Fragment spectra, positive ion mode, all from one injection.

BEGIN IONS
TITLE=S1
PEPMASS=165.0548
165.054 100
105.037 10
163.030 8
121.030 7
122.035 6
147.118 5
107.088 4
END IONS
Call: The ion is C9H9O3+. This scan alone may not settle the call. RT 277 s.

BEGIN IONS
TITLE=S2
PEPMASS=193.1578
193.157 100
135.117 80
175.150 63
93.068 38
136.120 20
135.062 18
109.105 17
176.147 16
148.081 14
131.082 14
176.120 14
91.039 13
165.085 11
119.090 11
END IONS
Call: Likely formula C13H20O ([M+H]+, ion C13H21O+). This scan alone may not settle the call. (p = 0.75). RT 283 s.
Structure candidates for C13H20O [M+H]+, most likely first: 1-(3-methyl-6-prop-1-en-2-ylcyclohex-2-en-1-yl)propan-2-one, C=C(C)C1CCC(C)=CC1CC(C)=O (0.08); CC(=O)CCC1=C(C)C=CCC1(C)C (0.07); not listed (0.85)

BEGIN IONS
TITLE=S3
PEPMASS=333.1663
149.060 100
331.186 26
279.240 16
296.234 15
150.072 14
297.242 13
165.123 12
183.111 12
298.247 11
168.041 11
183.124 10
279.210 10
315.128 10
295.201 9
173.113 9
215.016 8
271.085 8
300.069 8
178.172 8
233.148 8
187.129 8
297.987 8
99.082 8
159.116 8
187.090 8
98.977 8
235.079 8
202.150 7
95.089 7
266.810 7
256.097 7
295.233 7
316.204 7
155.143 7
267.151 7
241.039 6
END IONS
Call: Ion formula probably C17H26NaO5+. Another ion of the same compound would help confirm this. (p = 0.60). RT 287 s.

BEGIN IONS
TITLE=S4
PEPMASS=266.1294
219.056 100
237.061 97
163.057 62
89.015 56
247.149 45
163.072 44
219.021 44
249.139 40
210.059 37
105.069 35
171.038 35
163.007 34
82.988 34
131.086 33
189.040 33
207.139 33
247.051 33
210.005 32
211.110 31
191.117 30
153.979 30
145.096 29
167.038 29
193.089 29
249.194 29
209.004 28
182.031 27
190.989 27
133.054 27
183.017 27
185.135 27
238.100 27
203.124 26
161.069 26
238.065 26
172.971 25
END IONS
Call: Neutral losses: C2H4 to 238.100. Small ions: 145.096 C6H13N2O2+. RT 290 s.

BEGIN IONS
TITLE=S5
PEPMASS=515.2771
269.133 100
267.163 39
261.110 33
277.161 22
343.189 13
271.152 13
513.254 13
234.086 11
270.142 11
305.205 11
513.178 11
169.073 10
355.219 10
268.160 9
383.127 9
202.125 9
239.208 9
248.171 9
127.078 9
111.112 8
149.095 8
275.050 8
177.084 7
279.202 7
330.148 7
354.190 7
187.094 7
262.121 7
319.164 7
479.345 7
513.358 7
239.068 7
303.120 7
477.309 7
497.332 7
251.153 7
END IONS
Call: [2M+Na]+ of C12H22O5; best candidate, uncertain: dibutyl (s)-malate, CCCCOC(=O)CC(O)C(=O)OCCCC. Another ion of the same compound would help confirm this. (p = 0.63). RT 293 s.

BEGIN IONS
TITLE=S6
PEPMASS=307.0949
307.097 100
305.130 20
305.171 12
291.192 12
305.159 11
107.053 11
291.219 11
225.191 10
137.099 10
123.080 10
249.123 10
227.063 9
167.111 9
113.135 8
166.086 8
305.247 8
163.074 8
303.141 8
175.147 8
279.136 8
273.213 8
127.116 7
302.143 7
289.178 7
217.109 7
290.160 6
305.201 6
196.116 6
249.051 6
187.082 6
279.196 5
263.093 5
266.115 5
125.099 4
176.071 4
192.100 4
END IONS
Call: Ion formula probably C17H16NaO4+. Another ion of the same compound would help confirm this. RT 302 s.

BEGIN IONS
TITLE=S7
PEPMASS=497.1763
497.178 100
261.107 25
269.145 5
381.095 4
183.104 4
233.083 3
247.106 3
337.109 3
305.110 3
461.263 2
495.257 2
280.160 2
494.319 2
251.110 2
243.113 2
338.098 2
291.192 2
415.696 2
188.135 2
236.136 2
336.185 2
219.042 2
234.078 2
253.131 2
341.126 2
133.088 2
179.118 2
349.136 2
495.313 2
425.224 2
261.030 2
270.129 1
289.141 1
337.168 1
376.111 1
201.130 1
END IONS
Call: Likely formula C25H30O9 ([M+Na]+, ion C25H30NaO9+). Likely class: Benzene and substituted derivatives. This scan alone may not settle the call. (p = 0.84). RT 302 s.

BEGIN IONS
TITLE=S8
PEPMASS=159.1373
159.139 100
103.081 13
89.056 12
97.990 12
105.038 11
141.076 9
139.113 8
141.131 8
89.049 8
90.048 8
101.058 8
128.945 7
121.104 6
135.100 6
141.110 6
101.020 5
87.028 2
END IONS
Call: The ion is C9H19O2+. This scan alone may not settle the call. RT 303 s.

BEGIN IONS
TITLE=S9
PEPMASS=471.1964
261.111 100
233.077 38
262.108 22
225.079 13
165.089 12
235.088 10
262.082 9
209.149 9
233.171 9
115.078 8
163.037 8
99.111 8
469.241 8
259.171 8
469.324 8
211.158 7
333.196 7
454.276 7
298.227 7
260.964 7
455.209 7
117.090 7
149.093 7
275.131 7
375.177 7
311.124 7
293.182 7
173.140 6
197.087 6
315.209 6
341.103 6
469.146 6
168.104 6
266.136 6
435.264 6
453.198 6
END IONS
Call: Likely formula C24H32O8 ([M+Na]+, ion C24H32NaO8+). This scan alone may not settle the call. (p = 0.77). RT 307 s.

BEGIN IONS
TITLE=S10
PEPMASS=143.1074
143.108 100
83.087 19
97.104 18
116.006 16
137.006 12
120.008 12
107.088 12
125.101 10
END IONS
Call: Neutral losses: 2 H2O to 107.088, CH2O2 to 97.104, C2H4O2 to 83.087. Likely formula C8H14O2 ([M+H]+, ion C8H15O2+). RT 311 s.

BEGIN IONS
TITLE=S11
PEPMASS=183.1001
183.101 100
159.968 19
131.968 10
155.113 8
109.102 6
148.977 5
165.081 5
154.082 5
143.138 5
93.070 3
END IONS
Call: Ion formula probably C10H15O3+. This scan alone may not settle the call. RT 313 s.

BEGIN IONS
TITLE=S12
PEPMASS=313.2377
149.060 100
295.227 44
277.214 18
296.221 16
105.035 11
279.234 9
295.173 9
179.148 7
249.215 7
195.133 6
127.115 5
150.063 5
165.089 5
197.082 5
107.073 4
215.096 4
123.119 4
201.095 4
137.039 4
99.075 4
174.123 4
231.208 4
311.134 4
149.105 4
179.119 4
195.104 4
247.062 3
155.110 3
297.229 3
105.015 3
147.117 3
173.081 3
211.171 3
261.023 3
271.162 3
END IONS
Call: Neutral losses: H2O to 295.227. Ion formula probably C18H33O4+. (p = 0.77). RT 317 s.

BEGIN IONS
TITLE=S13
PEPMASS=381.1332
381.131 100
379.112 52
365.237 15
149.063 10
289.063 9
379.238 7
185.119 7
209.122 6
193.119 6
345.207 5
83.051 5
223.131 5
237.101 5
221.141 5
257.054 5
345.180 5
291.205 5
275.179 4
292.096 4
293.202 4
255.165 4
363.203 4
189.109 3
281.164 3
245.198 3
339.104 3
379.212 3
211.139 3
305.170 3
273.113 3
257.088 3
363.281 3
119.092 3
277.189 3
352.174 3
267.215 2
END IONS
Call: Ion formula probably C20H22NaO6+. Another ion of the same compound would help confirm this. RT 322 s.

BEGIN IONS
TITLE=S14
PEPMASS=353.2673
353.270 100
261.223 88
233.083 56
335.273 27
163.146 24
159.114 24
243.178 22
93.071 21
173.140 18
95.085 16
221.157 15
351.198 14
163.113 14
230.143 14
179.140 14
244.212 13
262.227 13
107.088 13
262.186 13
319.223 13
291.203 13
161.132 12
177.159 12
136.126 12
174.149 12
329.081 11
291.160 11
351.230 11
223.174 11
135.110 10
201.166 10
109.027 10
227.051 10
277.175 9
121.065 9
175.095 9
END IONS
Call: The ion is C21H37O4+. This scan alone may not settle the call. RT 332 s.

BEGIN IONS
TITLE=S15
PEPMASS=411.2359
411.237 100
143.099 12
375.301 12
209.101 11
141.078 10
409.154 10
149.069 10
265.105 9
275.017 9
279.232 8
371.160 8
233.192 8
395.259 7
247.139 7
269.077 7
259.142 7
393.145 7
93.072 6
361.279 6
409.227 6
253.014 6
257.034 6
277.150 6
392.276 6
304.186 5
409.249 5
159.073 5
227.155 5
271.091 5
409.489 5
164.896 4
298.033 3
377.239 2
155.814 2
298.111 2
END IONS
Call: The ion is C20H36NaO7+. Another ion of the same compound would help confirm this. RT 332 s.

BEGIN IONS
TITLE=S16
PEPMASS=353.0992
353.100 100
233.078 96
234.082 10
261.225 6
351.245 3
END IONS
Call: Ion formula probably C18H18NaO6+. (p = 0.59). RT 334 s.
Structure candidates for C18H18O6 [M+Na]+, most likely first: O=C(OCCOCCOC(=O)c1ccccc1O)c1ccccc1 (in silico) (0.13); not listed (0.87)

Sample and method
Source: Homo sapiens
MS platform: maXis
Material: skin swab
Treatment: decomposition of donor body outdoors
Clinical group: deceased
Extract: 80% methanol
Method: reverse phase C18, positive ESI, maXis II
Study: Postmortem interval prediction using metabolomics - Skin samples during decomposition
